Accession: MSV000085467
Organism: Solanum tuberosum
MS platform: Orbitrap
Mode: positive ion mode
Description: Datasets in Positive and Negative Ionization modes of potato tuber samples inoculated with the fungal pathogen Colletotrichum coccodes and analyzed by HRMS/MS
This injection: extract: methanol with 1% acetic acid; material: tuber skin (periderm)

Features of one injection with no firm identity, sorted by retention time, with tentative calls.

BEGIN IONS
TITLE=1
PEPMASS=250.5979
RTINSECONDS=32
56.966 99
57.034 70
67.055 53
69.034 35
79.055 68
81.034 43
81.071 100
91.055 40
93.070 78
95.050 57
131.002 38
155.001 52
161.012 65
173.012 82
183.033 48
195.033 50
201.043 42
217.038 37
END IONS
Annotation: No confident formula. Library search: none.

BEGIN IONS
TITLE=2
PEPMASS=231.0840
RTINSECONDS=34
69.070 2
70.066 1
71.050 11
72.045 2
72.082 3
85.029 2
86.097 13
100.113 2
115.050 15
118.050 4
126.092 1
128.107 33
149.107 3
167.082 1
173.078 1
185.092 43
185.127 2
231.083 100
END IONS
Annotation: By mass alone: 115.050 C4H7N2O2+, 72.045 C3H6NO+, 71.050 C4H7O+. No confident formula. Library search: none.

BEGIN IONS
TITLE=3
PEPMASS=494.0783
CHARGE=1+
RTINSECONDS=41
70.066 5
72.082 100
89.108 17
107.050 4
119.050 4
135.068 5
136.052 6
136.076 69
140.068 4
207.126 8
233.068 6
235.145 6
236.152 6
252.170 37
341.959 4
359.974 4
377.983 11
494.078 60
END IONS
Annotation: By mass alone: 136.076 C8H10NO+, 89.108 C4H13N2+, 72.082 C4H10N+. Possible markers: 136.076 (tyrosine immonium). No confident formula. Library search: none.

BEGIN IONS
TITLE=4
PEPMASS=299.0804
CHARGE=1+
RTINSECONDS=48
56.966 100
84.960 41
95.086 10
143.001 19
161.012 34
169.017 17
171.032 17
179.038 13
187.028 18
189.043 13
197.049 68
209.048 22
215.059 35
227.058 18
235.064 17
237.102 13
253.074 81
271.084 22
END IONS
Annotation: Likely calcium adduct ion: CaC13H18NO3Na+. Confidence 0.61.

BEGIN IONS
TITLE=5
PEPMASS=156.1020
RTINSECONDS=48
56.050 6 C3H6N+
67.055 2 C5H7+
72.938 2
82.066 3 C5H8N+
86.097 2 C5H12N+
93.070 4 C7H9+
95.050 2 C6H7O+
95.086 3 C7H11+
97.029 3 C5H5O2+
110.060 3 C6H8NO+
110.097 3 C7H12N+
111.081 4 C7H11O+
113.060 2 C6H9O2+
121.065 2 C8H9O+
128.071 3 C6H10NO2+
138.091 16 C8H12NO+
139.075 14 C8H11O2+
156.102 100 precursor
END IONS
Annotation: Likely formula C8H13NO2 ([M+H]+, ion C8H14NO2+). Confidence 0.72.

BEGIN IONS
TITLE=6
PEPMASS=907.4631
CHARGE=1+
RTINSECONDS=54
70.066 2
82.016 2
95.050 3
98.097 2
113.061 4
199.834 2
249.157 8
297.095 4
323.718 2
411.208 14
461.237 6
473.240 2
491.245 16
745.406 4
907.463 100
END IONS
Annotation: By mass alone: 113.061 C6H9O2+, 98.097 C6H12N+, 95.050 C6H7O+, 70.066 C4H8N+. No confident formula. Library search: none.

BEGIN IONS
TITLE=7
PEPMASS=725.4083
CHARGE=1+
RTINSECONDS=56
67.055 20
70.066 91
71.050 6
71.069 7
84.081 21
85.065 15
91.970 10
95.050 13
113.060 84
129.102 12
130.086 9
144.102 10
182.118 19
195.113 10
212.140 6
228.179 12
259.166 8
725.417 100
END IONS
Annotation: By mass alone: 130.086 C6H12NO2+, 129.102 C6H13N2O+, 113.060 C6H9O2+, 95.050 C6H7O+, 85.065 C5H9O+, 84.081 C5H10N+, 71.050 C4H7O+, 70.066 C4H8N+, 67.055 C5H7+. Possible markers: 84.081 (lysine or pipecolate immonium), 70.066 (proline immonium). Candidate ion formulas, none certain: C34H57N6O11+, score 0.09. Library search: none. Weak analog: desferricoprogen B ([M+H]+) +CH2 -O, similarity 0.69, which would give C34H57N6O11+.

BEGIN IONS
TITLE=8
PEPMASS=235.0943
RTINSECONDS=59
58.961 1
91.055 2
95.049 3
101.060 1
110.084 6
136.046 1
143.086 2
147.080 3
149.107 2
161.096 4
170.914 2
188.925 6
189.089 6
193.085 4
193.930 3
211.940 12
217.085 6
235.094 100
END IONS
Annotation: Tentative composition C11H16NaO4+.

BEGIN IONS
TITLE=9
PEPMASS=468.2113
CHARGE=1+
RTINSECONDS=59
70.066 2
73.066 2
87.045 4
89.060 100 C4H9O2+
103.921 1
107.071 3
131.070 2
133.086 62 C6H13O3+
144.081 3
144.834 1
177.112 16 C8H17O4+
327.201 2
336.383 1
369.839 1
371.227 63 C16H35O9+
388.254 49
443.459 2
447.346 2
END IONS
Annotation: [M+NH4]+ of C16H34O12S; best candidate, uncertain: O=S(=O)(O)OCCOCCOCCOCCOCCOCCOCCOCCO. Confidence 0.65.
Ranked candidates for C16H34O12S [M+NH4]+: O=S(=O)(O)OCCOCCOCCOCCOCCOCCOCCOCCO 0.65; none of these 0.35

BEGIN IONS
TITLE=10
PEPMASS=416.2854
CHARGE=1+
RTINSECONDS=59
51.059 4
70.066 16
72.082 6
86.097 10
89.060 100 C4H9O2+
133.086 51 C6H13O3+
177.112 18 C8H17O4+
194.224 6
223.872 5
248.000 5
248.163 6
270.969 6
283.172 7
371.227 76 C16H35O9+
416.285 73 precursor
END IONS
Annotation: Likely formula C18H38O9 ([M+NH4]+, ion C18H42NO9+). Confidence 0.81.
Ranked candidates for C18H38O9 [M+NH4]+: 3,6,9,12,15,18,21,24-octaoxahexacosan-1-ol, CCOCCOCCOCCOCCOCCOCCOCCOCCO 0.41; none of these 0.59

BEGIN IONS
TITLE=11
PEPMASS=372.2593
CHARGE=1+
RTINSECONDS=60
70.066 10
72.081 3
84.082 4
85.928 3
86.097 4
87.044 3
89.060 84 C4H9O2+
91.969 4
99.044 5 C5H7O2+
103.039 5 C4H7O3+
107.071 7 C4H11O3+
116.071 6
133.086 60 C6H13O3+
144.081 9
170.117 4 C9H16NO2+
177.112 19 C8H17O4+
327.201 100 C14H31O8+
372.259 53 precursor
END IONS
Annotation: Likely formula C16H34O8 ([M+NH4]+, ion C16H38NO8+). Likely class: Organooxygen compounds. Confidence 0.84.
Ranked candidates for C16H34O8 [M+NH4]+: CCOCCOCCOCCOCCOCCOCCOCCO 0.30; CCC(O)COCCOCCOCCOCCOCCOCCO 0.05; none of these 0.65

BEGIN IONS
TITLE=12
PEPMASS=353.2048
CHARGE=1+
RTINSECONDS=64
120.080 1
126.053 14 C4H9NNaO2+
228.159 14 C12H22NO3+
250.141 43 C12H21NNaO3+
295.199 60 C14H28N2NaO3+
309.215 16 C15H30N2NaO3+
314.762 1
336.117 6
353.204 100 precursor
END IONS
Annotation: Tentative composition C16H30N2NaO5+. Confidence 0.74.

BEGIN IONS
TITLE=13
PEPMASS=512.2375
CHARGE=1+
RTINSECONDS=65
76.900 2
87.045 3
89.060 100 C4H9O2+ from *CCOCCO
98.137 2
107.071 3
133.086 55 C6H13O3+ from *CCOCCOCCO
177.112 10 C8H17O4+ from *CCOCCOCCOCCO
218.997 2
221.139 2
232.978 2
415.253 39 C18H39O10+ from *OCCOCCOCCOCCOCCOCCOCCOCCOCCO
432.281 42
END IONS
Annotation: [M+NH4]+ of C18H38O13S, probably O=S(=O)(O)OCCOCCOCCOCCOCCOCCOCCOCCOCCO. Likely class: Organic sulfuric acids and derivatives. Confidence 0.71.
Ranked candidates for C18H38O13S [M+NH4]+: O=S(=O)(O)OCCOCCOCCOCCOCCOCCOCCOCCOCCO 0.71; none of these 0.29

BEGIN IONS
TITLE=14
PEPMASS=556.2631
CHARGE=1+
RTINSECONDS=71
73.065 1
87.044 6 C4H7O2+
89.060 100 C4H9O2+
107.071 4
120.844 1
133.086 52 C6H13O3+
147.187 1
177.112 15 C8H17O4+
221.138 2
283.174 2
291.785 1
343.046 1
459.279 38 C20H43O11+
467.753 1
476.306 52
END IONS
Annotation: [M+NH4]+ of C20H42O14S; best candidate, uncertain: O=S(=O)(O)OCCOCCOCCOCCOCCOCCOCCOCCOCCOCCO. Confidence 0.65.
Ranked candidates for C20H42O14S [M+NH4]+: O=S(=O)(O)OCCOCCOCCOCCOCCOCCOCCOCCOCCOCCO 0.65; none of these 0.35

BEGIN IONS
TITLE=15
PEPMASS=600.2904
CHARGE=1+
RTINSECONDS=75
64.086 2
87.045 10 C4H7O2+
89.060 100 C4H9O2+
90.991 2
133.086 41 C6H13O3+
160.124 3
177.113 12 C8H17O4+
471.554 3
503.307 23 C22H47O12+
520.334 42
END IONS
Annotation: [M+NH4]+ of C22H46O15S; best candidate, uncertain: O=S(=O)(O)OCCOCCOCCOCCOCCOCCOCCOCCOCCOCCOCCO. Confidence 0.66.
Ranked candidates for C22H46O15S [M+NH4]+: O=S(=O)(O)OCCOCCOCCOCCOCCOCCOCCOCCOCCOCCOCCO 0.66; none of these 0.34

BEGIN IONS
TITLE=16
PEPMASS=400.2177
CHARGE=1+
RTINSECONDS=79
66.925 6
87.045 19 C4H7O2+
89.060 18 C4H9O2+
103.039 100 C4H7O3+
107.924 5
113.060 10 C6H9O2+
131.070 8 C6H11O3+
133.086 13 C6H13O3+
279.144 8 C12H23O7+
280.923 6
337.185 10
END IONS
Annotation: Tentative composition C16H34NO10+. Confidence 0.68.

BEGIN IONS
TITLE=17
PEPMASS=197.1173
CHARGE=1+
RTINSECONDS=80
81.070 15 C6H9+
93.071 8 C7H9+
103.993 3
107.086 13 C8H11+
109.065 10 C7H9O+
125.060 30 C7H9O2+
127.039 11 C6H7O3+
133.101 10 C10H13+
137.060 100 C8H9O2+
137.096 9 C9H13O+
151.075 8 C9H11O2+
161.096 10 C11H13O+
179.070 6
179.106 23 C11H15O2+
197.117 12 precursor
END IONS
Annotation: [M+H]+ of C11H16O3; best candidate, uncertain: Loliolide, CC1(C)CC(O)CC2(C)OC(=O)C=C12. Confidence 0.56.
Ranked candidates for C11H16O3 [M+H]+: Loliolide, CC1(C)CC(O)CC2(C)OC(=O)C=C12 0.56; none of these 0.44

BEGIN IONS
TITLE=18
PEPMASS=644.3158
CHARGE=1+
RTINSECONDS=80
68.981 2
83.029 2
87.045 9 C4H7O2+
89.060 100 C4H9O2+
107.071 4
131.070 3
133.086 52 C6H13O3+
177.112 14 C8H17O4+
205.878 2
417.054 2
547.333 24 C24H51O13+
564.358 50
END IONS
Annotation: [M+NH4]+ of C24H50O16S; best candidate, uncertain: O=S(=O)(O)OCCOCCOCCOCCOCCOCCOCCOCCOCCOCCOCCOCCO. Confidence 0.63.
Ranked candidates for C24H50O16S [M+NH4]+: O=S(=O)(O)OCCOCCOCCOCCOCCOCCOCCOCCOCCOCCOCCOCCO 0.63; none of these 0.37

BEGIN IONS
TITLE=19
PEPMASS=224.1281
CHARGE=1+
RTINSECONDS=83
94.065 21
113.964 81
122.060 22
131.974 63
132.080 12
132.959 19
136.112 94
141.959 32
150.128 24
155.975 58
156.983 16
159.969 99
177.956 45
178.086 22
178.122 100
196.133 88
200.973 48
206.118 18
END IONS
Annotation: The ion is C12H18NO3+. Much of the strong signal is not assigned to this ion.

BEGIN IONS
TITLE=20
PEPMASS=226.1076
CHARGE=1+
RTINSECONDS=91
72.982 4
80.050 6 C5H6N+
84.960 21
101.060 5 C5H9O2+
106.065 8 C7H8N+
116.972 7
117.979 6
148.128 5
149.169 4
150.091 100 C9H12NO+
161.969 10
162.007 7
168.101 5 C9H14NO2+
180.102 7 C10H14NO2+
190.152 5
208.096 5
226.107 8 precursor
END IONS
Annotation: Likely formula C11H15NO4 ([M+H]+, ion C11H16NO4+). Confidence 0.84.
Ranked candidates for C11H15NO4 [M+H]+: O=C(O)CCCCn1cccc1C(=O)CO (in silico) 0.15; none of these 0.85

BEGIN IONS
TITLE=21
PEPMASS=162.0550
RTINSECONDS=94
56.966 3
60.081 7
67.956 2
84.960 24
85.029 5 C4H5O2+
89.039 2
91.055 9 C7H7+
102.091 2
102.971 6
103.039 7
116.050 8 C8H6N+
116.972 3
117.980 3
118.065 100 C8H8N+
134.060 8 C8H8NO+
134.097 2
144.044 20 C9H6NO+
162.055 63 precursor
END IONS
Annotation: [M+H]+ of C9H7NO2; best candidate, uncertain: Indole-3-carboxylic acid, O=C(O)c1c[nH]c2ccccc12. Confidence 0.57.
Ranked candidates for C9H7NO2 [M+H]+: Indole-3-carboxylic acid, O=C(O)c1c[nH]c2ccccc12 0.57; Indole-2-carboxylic acid, O=C(O)c1cc2ccccc2[nH]1 0.03; none of these 0.40

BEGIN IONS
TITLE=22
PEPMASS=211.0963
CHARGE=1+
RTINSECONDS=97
71.050 4 C4H7O+
91.055 6 C7H7+
92.066 5
105.070 22 C8H9+
107.086 7 C8H11+
123.080 8 C8H11O+
125.096 8 C8H13O+
133.065 11 C9H9O+
137.096 8 C9H13O+
139.039 12 C7H7O3+
151.075 5 C9H11O2+
161.060 6 C10H9O2+
165.090 24
167.070 5 C9H11O3+
180.078 18 C10H12O3+•
181.086 19 C10H13O3+
193.085 21
211.096 100 precursor
END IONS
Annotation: Likely formula C11H14O4 ([M+H]+, ion C11H15O4+). Confidence 0.98.

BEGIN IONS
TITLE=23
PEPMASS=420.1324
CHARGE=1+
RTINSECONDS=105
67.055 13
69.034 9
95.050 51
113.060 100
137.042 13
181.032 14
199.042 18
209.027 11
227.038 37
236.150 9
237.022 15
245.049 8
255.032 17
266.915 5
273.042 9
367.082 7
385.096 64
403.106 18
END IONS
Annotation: Mass differences fit NH3 to 403.106, H2O + NH3 to 385.096. By mass alone: 113.060 C6H9O2+, 95.050 C6H7O+, 69.034 C4H5O+. No confident formula. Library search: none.

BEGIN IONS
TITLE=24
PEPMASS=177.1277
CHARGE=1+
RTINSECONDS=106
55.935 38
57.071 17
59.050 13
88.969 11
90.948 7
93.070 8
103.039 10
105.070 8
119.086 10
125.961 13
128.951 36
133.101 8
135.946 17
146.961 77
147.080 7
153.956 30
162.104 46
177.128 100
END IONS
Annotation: The ion is C12H17O+. A better scan would help confirm this. Much of the strong signal is not assigned to this ion.

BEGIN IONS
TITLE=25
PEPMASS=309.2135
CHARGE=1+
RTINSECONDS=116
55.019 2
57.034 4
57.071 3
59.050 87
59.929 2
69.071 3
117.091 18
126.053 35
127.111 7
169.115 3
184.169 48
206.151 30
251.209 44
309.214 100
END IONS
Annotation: By mass alone: 117.091 C6H13O2+, 57.034 C3H5O+. No confident formula. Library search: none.
